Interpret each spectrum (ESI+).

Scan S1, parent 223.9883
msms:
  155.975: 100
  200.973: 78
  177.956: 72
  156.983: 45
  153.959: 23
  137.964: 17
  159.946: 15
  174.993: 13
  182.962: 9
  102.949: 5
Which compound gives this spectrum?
Reads as inorganic or metal-containing ion. Eluted at 505 s.

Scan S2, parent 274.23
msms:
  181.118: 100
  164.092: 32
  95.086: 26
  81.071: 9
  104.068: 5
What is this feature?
Low-mass fragments fit 95.086 C7H11+, 81.071 C6H9+. Eluted at 412 s.

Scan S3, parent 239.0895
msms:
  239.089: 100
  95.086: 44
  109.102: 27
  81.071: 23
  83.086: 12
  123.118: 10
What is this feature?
Low-mass fragments fit 109.102 C8H13+, 95.086 C7H11+, 83.086 C6H11+, 81.071 C6H9+. Eluted at 429 s.

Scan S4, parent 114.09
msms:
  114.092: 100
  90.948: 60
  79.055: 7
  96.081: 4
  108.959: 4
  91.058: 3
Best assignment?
Low-mass fragments fit 96.081 C6H10N+. Eluted at 463 s.

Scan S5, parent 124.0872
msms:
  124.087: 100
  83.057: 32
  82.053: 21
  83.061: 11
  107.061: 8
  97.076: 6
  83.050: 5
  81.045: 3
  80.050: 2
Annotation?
Low-mass fragments fit 97.076 C5H9N2+, 83.061 C4H7N2+, 81.045 C4H5N2+, 80.050 C5H6N+. Eluted at 584 s.

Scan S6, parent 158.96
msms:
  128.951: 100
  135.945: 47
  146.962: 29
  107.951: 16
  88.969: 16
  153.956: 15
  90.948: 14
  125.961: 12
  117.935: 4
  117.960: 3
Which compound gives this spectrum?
Reads as inorganic or metal-containing ion. Eluted at 418 s.

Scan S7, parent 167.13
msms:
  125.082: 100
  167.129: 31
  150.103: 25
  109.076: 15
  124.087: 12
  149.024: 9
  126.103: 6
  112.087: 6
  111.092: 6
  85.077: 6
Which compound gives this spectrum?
Low-mass fragments fit 111.092 C6H11N2+, 109.076 C6H9N2+, 85.077 C4H9N2+. Eluted at 521 s.

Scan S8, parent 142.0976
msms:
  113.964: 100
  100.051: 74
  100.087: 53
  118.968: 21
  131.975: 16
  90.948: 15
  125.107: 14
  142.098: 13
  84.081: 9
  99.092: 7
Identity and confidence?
Low-mass fragments fit 99.092 C5H11N2+, 84.081 C5H10N+. Eluted at 513 s.

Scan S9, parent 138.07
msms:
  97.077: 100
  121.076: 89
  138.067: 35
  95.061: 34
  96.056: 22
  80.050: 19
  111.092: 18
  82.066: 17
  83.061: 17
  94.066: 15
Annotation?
Not annotated. Eluted at 579 s.

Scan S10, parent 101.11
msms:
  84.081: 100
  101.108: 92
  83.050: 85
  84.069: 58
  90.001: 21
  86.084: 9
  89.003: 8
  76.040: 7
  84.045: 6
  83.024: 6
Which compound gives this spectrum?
Unassigned. Eluted at 614 s.

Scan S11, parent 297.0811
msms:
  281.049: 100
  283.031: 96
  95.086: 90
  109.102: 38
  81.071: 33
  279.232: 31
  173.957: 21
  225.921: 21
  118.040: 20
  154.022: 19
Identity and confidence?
Low-mass fragments fit 109.102 C8H13+, 95.086 C7H11+, 81.071 C6H9+. Eluted at 421 s.

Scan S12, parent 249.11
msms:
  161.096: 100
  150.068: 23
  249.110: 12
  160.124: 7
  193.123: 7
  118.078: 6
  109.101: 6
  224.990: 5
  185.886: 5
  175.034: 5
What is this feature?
No confident match or formula. Eluted at 426 s.

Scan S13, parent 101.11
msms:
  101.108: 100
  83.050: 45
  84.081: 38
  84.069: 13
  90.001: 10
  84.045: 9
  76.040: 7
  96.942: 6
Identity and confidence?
No confident match or formula. Eluted at 517 s.

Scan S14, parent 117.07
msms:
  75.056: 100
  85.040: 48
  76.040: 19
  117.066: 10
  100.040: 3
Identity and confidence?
No confident match or formula. Eluted at 576 s.

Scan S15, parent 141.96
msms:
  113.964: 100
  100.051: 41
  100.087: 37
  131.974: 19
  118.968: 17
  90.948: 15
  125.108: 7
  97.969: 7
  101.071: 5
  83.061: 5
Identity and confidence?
Unassigned. Eluted at 510 s.

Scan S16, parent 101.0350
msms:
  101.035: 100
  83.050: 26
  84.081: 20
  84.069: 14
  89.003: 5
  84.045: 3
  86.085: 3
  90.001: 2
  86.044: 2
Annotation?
Not annotated. Eluted at 576 s.

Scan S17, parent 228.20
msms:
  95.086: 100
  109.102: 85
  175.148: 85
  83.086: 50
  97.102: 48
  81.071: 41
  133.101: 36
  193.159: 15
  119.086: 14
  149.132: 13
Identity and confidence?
Not annotated. Eluted at 498 s.

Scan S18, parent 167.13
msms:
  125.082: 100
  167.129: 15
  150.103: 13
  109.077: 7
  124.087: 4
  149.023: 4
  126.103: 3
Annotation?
Low-mass fragments fit 109.077 C6H9N2+. Eluted at 547 s.

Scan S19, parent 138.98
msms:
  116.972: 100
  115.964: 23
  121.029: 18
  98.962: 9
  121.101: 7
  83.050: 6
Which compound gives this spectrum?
Likely nickel adduct ion: NiC4H5N2+. Eluted at 468 s.

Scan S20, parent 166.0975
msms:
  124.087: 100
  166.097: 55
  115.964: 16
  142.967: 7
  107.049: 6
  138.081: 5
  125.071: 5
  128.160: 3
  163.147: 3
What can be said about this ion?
No confident match or formula. Eluted at 417 s.

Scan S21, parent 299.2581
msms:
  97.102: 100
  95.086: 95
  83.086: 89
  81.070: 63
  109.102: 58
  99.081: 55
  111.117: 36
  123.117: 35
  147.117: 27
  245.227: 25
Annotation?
Low-mass fragments fit 123.117 C9H15+, 111.117 C8H15+, 109.102 C8H13+, 97.102 C7H13+, 95.086 C7H11+, 83.086 C6H11+, 81.070 C6H9+. Eluted at 437 s.

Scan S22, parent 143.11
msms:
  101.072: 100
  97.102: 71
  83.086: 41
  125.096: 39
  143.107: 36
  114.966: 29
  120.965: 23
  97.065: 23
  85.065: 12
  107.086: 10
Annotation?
Unassigned. Eluted at 442 s.

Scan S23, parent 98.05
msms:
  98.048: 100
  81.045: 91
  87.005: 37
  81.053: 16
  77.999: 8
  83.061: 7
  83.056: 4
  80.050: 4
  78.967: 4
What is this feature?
Low-mass fragments fit 81.045 C4H5N2+. Eluted at 548 s.

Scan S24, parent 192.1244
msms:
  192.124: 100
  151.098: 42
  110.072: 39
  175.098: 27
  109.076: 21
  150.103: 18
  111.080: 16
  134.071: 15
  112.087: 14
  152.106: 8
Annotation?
Low-mass fragments fit 109.076 C6H9N2+. Eluted at 545 s.

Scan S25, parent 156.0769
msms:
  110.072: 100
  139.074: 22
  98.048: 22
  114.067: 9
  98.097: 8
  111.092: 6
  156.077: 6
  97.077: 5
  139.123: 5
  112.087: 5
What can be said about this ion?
Unassigned. Eluted at 524 s.

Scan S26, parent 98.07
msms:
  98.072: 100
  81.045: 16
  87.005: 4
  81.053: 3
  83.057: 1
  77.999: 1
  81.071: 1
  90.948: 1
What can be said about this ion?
Low-mass fragments fit 81.045 C4H5N2+. Eluted at 573 s.

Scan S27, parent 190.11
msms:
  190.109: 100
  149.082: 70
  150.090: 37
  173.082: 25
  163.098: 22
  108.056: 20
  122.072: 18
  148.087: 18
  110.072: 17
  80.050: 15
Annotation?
No annotation. Eluted at 574 s.

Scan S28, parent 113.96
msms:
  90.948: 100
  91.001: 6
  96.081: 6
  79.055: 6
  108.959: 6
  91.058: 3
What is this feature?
Unknown. Eluted at 481 s.

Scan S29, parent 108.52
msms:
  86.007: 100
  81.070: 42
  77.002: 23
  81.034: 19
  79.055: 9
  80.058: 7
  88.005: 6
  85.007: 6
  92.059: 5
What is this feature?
Unassigned. Eluted at 421 s.

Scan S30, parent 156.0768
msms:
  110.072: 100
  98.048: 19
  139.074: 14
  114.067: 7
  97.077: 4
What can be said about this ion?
No annotation. Eluted at 588 s.

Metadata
Mass spectrometer: Q Exactive
Study design: A mixture of 137 standard compounds at equimolar concentration was serially diluted tenfold from 10 uM to 100 pM to build a calibration curve. Each dilution series was injected three times on different days under identical conditions.
This injection: dose: 10 nM; run type: standard; method: Q Exactive; material: mixture of 137 standard compounds
Study: 137 Standarts QE No Background
MassIVE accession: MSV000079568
